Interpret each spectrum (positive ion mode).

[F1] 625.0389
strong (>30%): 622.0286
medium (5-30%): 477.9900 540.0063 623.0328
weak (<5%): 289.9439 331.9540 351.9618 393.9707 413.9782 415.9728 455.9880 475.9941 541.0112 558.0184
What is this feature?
Reads as inorganic or metal-containing ion. A better scan would help confirm this. Retention time: 0.2 min.

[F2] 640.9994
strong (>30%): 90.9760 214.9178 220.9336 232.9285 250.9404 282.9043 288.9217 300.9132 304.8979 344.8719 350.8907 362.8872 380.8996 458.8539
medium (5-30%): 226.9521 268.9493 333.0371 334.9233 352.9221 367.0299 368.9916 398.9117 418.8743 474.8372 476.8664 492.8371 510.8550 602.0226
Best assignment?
Reads as inorganic or metal-containing ion. Retention time: 0.2 min.

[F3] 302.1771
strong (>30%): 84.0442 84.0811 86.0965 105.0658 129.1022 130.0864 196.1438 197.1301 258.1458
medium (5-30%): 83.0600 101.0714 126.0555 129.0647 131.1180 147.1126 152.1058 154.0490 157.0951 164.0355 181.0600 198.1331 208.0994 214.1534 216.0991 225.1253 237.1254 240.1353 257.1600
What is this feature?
Small ions: 130.0864 C6H12NO2+, 84.0811 C5H10N+, 84.0442 C4H6NO+. Retention time: 0.4 min.

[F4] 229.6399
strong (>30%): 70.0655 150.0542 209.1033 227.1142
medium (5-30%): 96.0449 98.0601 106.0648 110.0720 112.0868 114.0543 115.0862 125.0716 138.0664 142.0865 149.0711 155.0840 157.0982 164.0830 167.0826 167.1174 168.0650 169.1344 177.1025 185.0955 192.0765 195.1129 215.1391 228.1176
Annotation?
No confident match or formula. Retention time: 0.4 min.

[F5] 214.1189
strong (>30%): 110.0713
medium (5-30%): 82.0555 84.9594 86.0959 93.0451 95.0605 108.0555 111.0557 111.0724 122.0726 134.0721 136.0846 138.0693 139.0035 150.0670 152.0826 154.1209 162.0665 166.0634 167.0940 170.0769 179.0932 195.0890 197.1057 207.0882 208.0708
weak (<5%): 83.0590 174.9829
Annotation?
Best ion formula, uncertain: C9H16N3O3+. Retention time: 0.6 min.
Possible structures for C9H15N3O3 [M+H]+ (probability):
0.13 2-methoxyethyl (2S)-2-amino-3-(1H-imidazol-5-yl)propanoate, COCCOC(=O)C(N)Cc1cnc[nH]1
0.07 CC(CO)NC(Cc1cnc[nH]1)C(=O)O
0.07 NC(Cc1cnc[nH]1)C(=O)OCCCO (in silico)
0.73 something else

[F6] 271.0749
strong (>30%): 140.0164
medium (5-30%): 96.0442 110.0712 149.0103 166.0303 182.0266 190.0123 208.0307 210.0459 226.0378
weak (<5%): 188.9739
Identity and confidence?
Main product ions: 182.0266 C8H8NO2S+, 140.0164 C6H6NOS+. [M+H]+ of C11H14N2O4S, probably 3-(Cystein-S-yl)paracetamol, CC(=O)Nc1ccc(O)c(SCC(N)C(=O)O)c1. Likely class: Carboxylic acids and derivatives. Retention time: 0.6 min.
Possible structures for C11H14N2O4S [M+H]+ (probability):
0.71 3-(Cystein-S-yl)paracetamol, CC(=O)Nc1ccc(O)c(SCC(N)C(=O)O)c1
0.29 something else

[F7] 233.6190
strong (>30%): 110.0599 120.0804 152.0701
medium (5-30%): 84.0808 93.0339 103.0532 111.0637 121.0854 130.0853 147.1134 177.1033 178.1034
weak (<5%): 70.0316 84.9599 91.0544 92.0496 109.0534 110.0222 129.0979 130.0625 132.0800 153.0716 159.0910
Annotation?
Unassigned. Retention time: 0.6 min.

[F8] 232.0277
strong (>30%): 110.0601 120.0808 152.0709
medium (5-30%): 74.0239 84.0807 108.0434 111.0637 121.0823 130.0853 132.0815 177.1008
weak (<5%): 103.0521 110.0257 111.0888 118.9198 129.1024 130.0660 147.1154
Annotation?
Fragments: 152.0709 C8H10NO2+, 110.0601 C6H8NO+. [M+H]+ of C8H9NO5S; a weak lead is Paracetamol sulfate, CC(=O)Nc1ccc(OS(=O)(=O)O)cc1 or something close to it. Retention time: 0.6 min.
Possible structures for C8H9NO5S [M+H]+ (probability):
0.47 Paracetamol sulfate, CC(=O)Nc1ccc(OS(=O)(=O)O)cc1
0.04 (3-acetamidophenyl) hydrogen sulfate, CC(=O)Nc1cccc(OS(=O)(=O)O)c1
0.03 2-Hydroxyacetanilide sulfate, CC(=O)Nc1ccccc1OS(=O)(=O)O
0.46 something else

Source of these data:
Source: Homo sapiens
Mass spectrometer: maXis
Extract: ethanol-water (9:1)
Clinical group: AIDS
Method: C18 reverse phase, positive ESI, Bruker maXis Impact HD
Rerun: yes
Material: blood plasma
Title: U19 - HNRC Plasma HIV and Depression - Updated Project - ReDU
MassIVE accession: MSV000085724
